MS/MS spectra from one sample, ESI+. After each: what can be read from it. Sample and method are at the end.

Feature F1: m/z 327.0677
[98.9833,2.9]
[165.0508,1.5] C7H10NaO3+
[179.0674,1.4] C8H12NaO3+
[181.0452,1.9]
[195.0616,1.5] C8H12NaO4+
[197.0411,11.2] C7H10NaO5+
[209.0415,8.3] C8H10NaO5+
[209.0775,2.2] C9H14NaO4+
[211.0568,3.3] C8H12NaO5+
[223.0568,6.6] C9H12NaO5+
[227.0503,1.6]
[239.0517,1.6] C9H12NaO6+
[265.0663,2.6] C11H14NaO6+
[265.1040,3.3]
[281.0622,1.4] C11H14NaO7+
[281.0971,3.6]
[283.0765,4.5] C11H16NaO7+
[295.0768,1.9]
[299.1021,3.1]
[309.0563,3.4] C12H14NaO8+
[309.0925,12.3]
[327.0673,100.0] C12H16NaO9+ precursor
C12H16NaO9+; most likely C12H16O9 as [M+Na]+. No structure assigned. Confidence 0.84. Eluted at 2.4 min.

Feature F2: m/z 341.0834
[169.0468,1.7] C6H10NaO4+
[195.0616,1.5] C8H12NaO4+
[197.0408,2.0] C7H10NaO5+
[207.0615,1.8] C9H12NaO4+
[211.0565,2.0] C8H12NaO5+
[223.0561,2.7] C9H12NaO5+
[225.0356,1.8] C8H10NaO6+
[225.0720,2.0] C9H14NaO5+
[237.0718,3.0] C10H14NaO5+
[251.0888,3.8]
[253.0674,2.7] C10H14NaO6+
[269.0612,1.3] C10H14NaO7+
[279.0831,4.3] C12H16NaO6+
[279.1188,2.2]
[281.0617,2.9] C11H14NaO7+
[295.0789,4.1]
[297.0929,5.7] C12H18NaO7+
[309.0569,1.8] C12H14NaO8+
[309.0925,2.0]
[323.0711,12.1]
[323.1074,7.8]
[341.0815,100.0] C13H18NaO9+ precursor
C13H18NaO9+; most likely C13H18O9 as [M+Na]+. No structure assigned. Confidence 0.93. Eluted at 2.4 min.

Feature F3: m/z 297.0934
[87.0433,1.3] C4H7O2+
[89.0591,2.6] C4H9O2+
[103.0382,3.6] C4H7O3+
[131.0692,1.5] C6H11O3+
[133.0849,1.7] C6H13O3+
[165.0522,1.0] C7H10NaO3+
[181.0464,2.3] C7H10NaO4+
[193.0456,1.4] C8H10NaO4+
[195.0619,2.4] C8H12NaO4+
[209.0774,1.8] C9H14NaO4+
[219.0625,1.0] C10H12NaO4+
[221.0779,1.5] C10H14NaO4+
[233.0784,1.6]
[235.0929,4.4] C11H16NaO4+
[237.0732,2.2]
[239.0523,1.3] C9H12NaO6+
[251.0888,3.9] C11H16NaO5+
[253.0666,1.1] C10H14NaO6+
[253.1031,1.6] C11H18NaO5+
[279.0826,16.5] C12H16NaO6+
[279.1239,1.2]
[297.0926,100.0] C12H18NaO7+ precursor
C12H18NaO7+; most likely C12H18O7 as [M+Na]+. No structure assigned. Confidence 0.87. Eluted at 2.5 min.

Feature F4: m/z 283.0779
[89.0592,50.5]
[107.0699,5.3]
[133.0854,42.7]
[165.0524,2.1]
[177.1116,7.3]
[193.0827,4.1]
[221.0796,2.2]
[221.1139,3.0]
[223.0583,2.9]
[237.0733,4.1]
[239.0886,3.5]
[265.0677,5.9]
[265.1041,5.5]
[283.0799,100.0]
Neutral losses: H2O to 265.0677. Tentative formulas, best first: C11H16NaO7+ (score 0.73, explains 59%). If right, neutral C11H16O7, [M+Na]+. Under C11H16NaO7+: fragments: 265.0677 C11H14NaO6+, 239.0886 C10H16NaO5+, 223.0583 C11H11O5+, 193.0827 C9H14NaO3+, 165.0524 C7H10NaO3+, 133.0854 C6H13O3+, 107.0699 C4H11O3+, 89.0592 C4H9O2+. Eluted at 2.5 min.

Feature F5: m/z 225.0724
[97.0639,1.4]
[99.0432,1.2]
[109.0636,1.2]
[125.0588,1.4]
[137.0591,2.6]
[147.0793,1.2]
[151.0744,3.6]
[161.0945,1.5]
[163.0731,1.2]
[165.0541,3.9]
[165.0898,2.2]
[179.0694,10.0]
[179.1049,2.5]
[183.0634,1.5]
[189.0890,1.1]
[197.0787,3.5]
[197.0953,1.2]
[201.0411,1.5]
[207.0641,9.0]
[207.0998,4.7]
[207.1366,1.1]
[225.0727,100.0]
Best ion formula, uncertain: C9H14NaO5+. This scan alone may not settle the call. Eluted at 2.7 min.

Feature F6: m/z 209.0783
[107.0487,1.0] C7H7O+
[121.0643,5.4] C8H9O+
[135.0800,10.4] C9H11O+
[149.0592,19.4] C9H9O2+
[149.0953,0.8]
[163.0748,13.4] C10H11O2+
[163.1100,0.9]
[167.0697,14.2] C9H11O3+
[181.0853,7.5] C10H13O3+
[191.0332,3.6]
[191.0696,4.0] C11H11O3+
[191.1050,1.1]
[209.0792,100.0] C11H13O4+ precursor
C11H13O4+; most likely C11H12O4 as [M+H]+. No structure assigned. Confidence 0.71. Eluted at 2.8 min.

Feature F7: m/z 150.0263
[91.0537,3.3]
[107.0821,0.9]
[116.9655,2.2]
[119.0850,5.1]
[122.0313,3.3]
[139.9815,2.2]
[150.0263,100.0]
Neutral losses: CO to 122.0313. Eluted at 2.8 min.

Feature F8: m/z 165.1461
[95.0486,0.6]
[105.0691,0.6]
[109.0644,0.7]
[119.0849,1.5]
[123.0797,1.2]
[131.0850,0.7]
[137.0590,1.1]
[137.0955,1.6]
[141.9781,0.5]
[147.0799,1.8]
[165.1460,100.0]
Best ion formula, uncertain: C11H18N+. What was isolated is the M+1 isotope of that ion. Eluted at 3.1 min.

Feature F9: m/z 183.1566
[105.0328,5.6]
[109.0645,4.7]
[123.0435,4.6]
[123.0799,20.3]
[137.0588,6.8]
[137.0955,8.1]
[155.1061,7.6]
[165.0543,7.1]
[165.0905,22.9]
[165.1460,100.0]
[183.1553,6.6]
Neutral losses: H2O to 165.1460. Eluted at 3.1 min.

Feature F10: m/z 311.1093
[165.0513,1.3] C7H10NaO3+
[179.0670,1.1] C8H12NaO3+
[195.0632,2.0]
[197.0405,1.4] C7H10NaO5+
[207.0630,2.0]
[207.0989,1.2] C10H16NaO3+
[209.0783,2.3] C9H14NaO4+
[221.0769,1.4] C10H14NaO4+
[223.0939,1.4] C10H16NaO4+
[235.0936,1.4] C11H16NaO4+
[247.0954,2.0]
[249.1092,4.7] C12H18NaO4+
[249.1455,1.7]
[251.0890,2.6]
[253.0677,2.0] C10H14NaO6+
[265.1042,3.3] C12H18NaO5+
[267.0829,2.7] C11H16NaO6+
[267.1172,1.5]
[275.0890,1.4]
[279.0826,2.0] C12H16NaO6+
[293.0984,13.4] C13H18NaO6+
[311.1076,100.0] C13H20NaO7+ precursor
Best ion formula, uncertain: C13H20NaO7+. Another ion of the same compound would help confirm this. Confidence 0.57. Eluted at 3.1 min.

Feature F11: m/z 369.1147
[197.0404,2.4] C7H10NaO5+
[207.0624,2.4] C9H12NaO4+
[221.0775,2.0] C10H14NaO4+
[225.0725,2.4] C9H14NaO5+
[237.0718,2.7] C10H14NaO5+
[239.0526,2.3]
[251.0877,2.7] C11H16NaO5+
[253.0671,3.2] C10H14NaO6+
[265.0659,2.4]
[265.1036,3.7] C12H18NaO5+
[267.0830,4.3] C11H16NaO6+
[281.0979,2.1] C12H18NaO6+
[293.0979,2.5] C13H18NaO6+
[307.1136,6.7] C14H20NaO6+
[309.0918,3.9]
[323.1109,3.7]
[325.0881,2.3] C13H18NaO8+
[325.1236,4.5] C14H22NaO7+
[337.0844,3.2]
[351.1026,12.0] C15H20NaO8+
[351.1394,3.7]
[369.1125,100.0] C15H22NaO9+ precursor
C15H22NaO9+; most likely C15H22O9 as [M+Na]+. No structure assigned. Confidence 0.80. Eluted at 3.1 min.

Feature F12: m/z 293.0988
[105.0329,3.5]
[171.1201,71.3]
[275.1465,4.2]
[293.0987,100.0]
Best ion formula, uncertain: C13H18NaO6+. Another ion of the same compound would help confirm this. Eluted at 3.3 min.

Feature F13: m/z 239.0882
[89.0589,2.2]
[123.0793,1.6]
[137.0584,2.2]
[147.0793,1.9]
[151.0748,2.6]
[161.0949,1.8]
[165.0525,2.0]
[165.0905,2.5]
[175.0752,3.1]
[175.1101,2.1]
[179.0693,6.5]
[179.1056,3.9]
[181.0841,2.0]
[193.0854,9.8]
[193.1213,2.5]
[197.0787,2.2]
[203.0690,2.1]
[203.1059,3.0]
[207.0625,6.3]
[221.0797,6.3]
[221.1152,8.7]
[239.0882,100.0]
Best ion formula, uncertain: C10H16NaO5+. Eluted at 3.5 min.

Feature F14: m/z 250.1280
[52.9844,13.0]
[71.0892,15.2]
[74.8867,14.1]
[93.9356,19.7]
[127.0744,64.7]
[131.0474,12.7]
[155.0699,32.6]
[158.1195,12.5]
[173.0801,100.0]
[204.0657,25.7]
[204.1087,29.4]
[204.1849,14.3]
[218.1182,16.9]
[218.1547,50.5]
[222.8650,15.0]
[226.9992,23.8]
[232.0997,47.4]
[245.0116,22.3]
Ion formula C10H20NO6+; adduct and structure open. This scan alone may not settle the call. Eluted at 3.6 min.

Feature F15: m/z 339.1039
[193.0829,1.2] C9H14NaO3+
[195.0618,1.7] C8H12NaO4+
[197.0408,2.3] C7H10NaO5+
[207.0619,1.7] C9H12NaO4+
[209.0773,2.4] C9H14NaO4+
[221.0778,2.4] C10H14NaO4+
[223.0934,1.3] C10H16NaO4+
[235.0932,3.9] C11H16NaO4+
[249.1092,1.2] C12H18NaO4+
[253.0670,15.7] C10H14NaO6+
[263.0880,1.3] C12H16NaO5+
[265.0665,1.3] C11H14NaO6+
[267.0828,1.6] C11H16NaO6+
[277.1393,2.2]
[279.0827,2.5] C12H16NaO6+
[281.0983,1.6] C12H18NaO6+
[293.0996,1.6]
[295.1140,3.6] C13H20NaO6+
[307.0775,1.8] C13H16NaO7+
[321.0929,2.6] C14H18NaO7+
[321.1296,4.6]
[339.1027,100.0] C14H20NaO8+ precursor
C14H20NaO8+; most likely C14H20O8 as [M+Na]+. No structure assigned. Confidence 0.80. Eluted at 3.8 min.

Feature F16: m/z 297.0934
[139.0358,5.9] C5H8NaO3+
[141.0151,4.2] C4H6NaO4+
[153.0516,3.9] C6H10NaO3+
[155.0310,2.6] C5H8NaO4+
[165.0518,2.6] C7H10NaO3+
[167.0300,2.2] C6H8NaO4+
[167.0689,2.3] C9H11O3+
[179.0673,8.8] C8H12NaO3+
[193.0830,4.5] C9H14NaO3+
[197.0409,19.5] C7H10NaO5+
[211.0568,3.8] C8H12NaO5+
[221.0786,2.3]
[233.1158,2.6]
[237.0728,2.2] C10H14NaO5+
[237.1100,2.5]
[251.0889,3.4]
[253.1045,2.4]
[261.1111,2.6]
[265.0679,2.7] C11H14NaO6+
[279.0801,2.3]
[279.1206,5.4]
[297.0938,100.0] C12H18NaO7+ precursor
C12H18NaO7+; most likely C12H18O7 as [M+Na]+. No structure assigned. Confidence 0.86. Eluted at 3.8 min.

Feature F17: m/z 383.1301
[195.0621,3.8] C8H12NaO4+
[209.0776,2.7] C9H14NaO4+
[211.0574,3.7] C8H12NaO5+
[221.0776,2.7] C10H14NaO4+
[225.0723,3.4] C9H14NaO5+
[227.0517,2.9] C8H12NaO6+
[251.0884,2.6] C11H16NaO5+
[253.0671,3.5] C10H14NaO6+
[265.1024,3.5]
[267.0824,4.2] C11H16NaO6+
[279.0824,3.8] C12H16NaO6+
[281.0991,2.7] C12H18NaO6+
[283.0753,3.1]
[321.1288,3.7] C15H22NaO6+
[323.1107,4.4] C16H19O7+
[337.1249,3.9] C15H22NaO7+
[339.1035,3.2] C14H20NaO8+
[339.1397,3.7] C15H24NaO7+
[351.1037,3.4] C15H20NaO8+
[365.1199,9.7] C16H22NaO8+
[365.1542,2.7]
[383.1294,100.0] C16H24NaO9+ precursor
Best ion formula, uncertain: C16H24NaO9+. Confidence 0.89. Eluted at 3.8 min.

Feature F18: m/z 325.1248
[153.0525,2.0]
[195.0620,3.2] C8H12NaO4+
[197.0414,1.8] C7H10NaO5+
[207.0620,2.3] C9H12NaO4+
[209.0789,2.3] C11H13O4+
[221.0783,3.1] C10H14NaO4+
[221.1143,1.8] C11H18NaO3+
[223.0942,2.0]
[225.0736,1.9]
[237.0723,4.9] C10H14NaO5+
[261.1106,2.0]
[263.1243,4.2] C13H20NaO4+
[265.0667,2.4] C11H14NaO6+
[265.1036,3.1] C12H18NaO5+
[267.0831,2.6] C11H16NaO6+
[279.1198,3.1] C13H20NaO5+
[281.0977,2.2] C12H18NaO6+
[281.1370,2.0]
[293.0971,3.3]
[307.1149,7.4]
[307.1505,1.9]
[325.1248,100.0] C14H22NaO7+ precursor
C14H22NaO7+; most likely C14H22O7 as [M+Na]+. No structure assigned. Confidence 0.75. Eluted at 3.8 min.

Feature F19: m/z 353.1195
[179.0677,1.6] C8H12NaO3+
[195.0613,2.0] C8H12NaO4+
[197.0414,3.4] C7H10NaO5+
[209.0780,2.3] C9H14NaO4+
[211.0573,2.7] C8H12NaO5+
[221.0771,2.4] C10H14NaO4+
[225.0723,1.4] C9H14NaO5+
[235.0931,12.5] C11H16NaO4+
[249.1089,2.2] C12H18NaO4+
[253.0667,2.3] C10H14NaO6+
[267.0826,3.1] C11H16NaO6+
[279.0815,2.3]
[291.1188,1.7] C14H20NaO5+
[291.1549,1.8]
[293.0982,2.6] C13H18NaO6+
[295.1151,1.5]
[307.1152,2.4]
[309.1299,3.0] C14H22NaO6+
[321.0932,2.7] C14H18NaO7+
[335.1083,4.5] C15H20NaO7+
[335.1451,4.3]
[353.1186,100.0] C15H22NaO8+ precursor
C15H22NaO8+; most likely C15H22O8 as [M+Na]+. No structure assigned. Confidence 0.78. Eluted at 4.1 min.

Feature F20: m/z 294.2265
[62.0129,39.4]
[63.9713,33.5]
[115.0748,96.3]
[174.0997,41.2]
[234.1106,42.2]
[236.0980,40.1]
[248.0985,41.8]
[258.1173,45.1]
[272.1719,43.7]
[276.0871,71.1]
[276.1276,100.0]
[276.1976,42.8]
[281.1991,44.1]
Ion formula C14H32NO5+; adduct and structure open. This scan alone may not settle the call. Eluted at 4.1 min.

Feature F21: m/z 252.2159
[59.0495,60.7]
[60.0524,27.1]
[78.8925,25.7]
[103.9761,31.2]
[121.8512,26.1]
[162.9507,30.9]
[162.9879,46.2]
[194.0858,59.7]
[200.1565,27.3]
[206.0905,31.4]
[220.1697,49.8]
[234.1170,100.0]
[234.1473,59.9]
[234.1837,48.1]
Best ion formula, uncertain: C12H30NO4+. This scan alone may not settle the call. Eluted at 4.1 min.

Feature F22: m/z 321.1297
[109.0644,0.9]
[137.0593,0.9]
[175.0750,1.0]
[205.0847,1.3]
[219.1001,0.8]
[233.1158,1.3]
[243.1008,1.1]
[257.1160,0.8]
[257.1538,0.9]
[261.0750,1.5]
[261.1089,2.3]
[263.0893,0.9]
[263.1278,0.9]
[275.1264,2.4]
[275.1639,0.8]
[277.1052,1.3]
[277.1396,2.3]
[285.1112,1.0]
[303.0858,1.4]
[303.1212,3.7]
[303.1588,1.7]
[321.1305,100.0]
C15H22NaO6+; most likely C15H22O6 as [M+Na]+. No structure assigned. Eluted at 4.4 min.

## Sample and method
Source given for the study: environmental samples
MS platform: LTQ Orbitrap Elite
Study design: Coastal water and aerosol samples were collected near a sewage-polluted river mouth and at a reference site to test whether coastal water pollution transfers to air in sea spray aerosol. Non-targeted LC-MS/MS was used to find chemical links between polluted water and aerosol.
Material: sea spray aerosol on filter
Study: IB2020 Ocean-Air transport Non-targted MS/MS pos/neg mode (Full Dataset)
